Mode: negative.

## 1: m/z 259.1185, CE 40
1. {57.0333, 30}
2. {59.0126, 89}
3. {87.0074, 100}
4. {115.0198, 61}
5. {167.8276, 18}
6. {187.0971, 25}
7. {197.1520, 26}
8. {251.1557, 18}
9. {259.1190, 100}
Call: Best ion formula, uncertain: C12H19O6-. This spectrum alone may not be enough to confirm it. Observed at 24 s.

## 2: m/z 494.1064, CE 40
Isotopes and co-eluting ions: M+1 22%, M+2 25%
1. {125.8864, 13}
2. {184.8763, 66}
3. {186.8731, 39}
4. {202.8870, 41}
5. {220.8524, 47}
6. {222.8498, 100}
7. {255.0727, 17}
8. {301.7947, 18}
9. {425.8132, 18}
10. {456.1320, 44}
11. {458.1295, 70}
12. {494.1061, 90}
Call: Reads as inorganic or metal-containing ion. Observed at 23 s.

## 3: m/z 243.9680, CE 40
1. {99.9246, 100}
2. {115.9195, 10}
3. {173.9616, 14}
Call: Reads as inorganic or metal-containing ion. Observed at 23 s.

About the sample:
MS platform: Thermo Q Exactive HF hybrid Orbitrap
Run type: blank
Study: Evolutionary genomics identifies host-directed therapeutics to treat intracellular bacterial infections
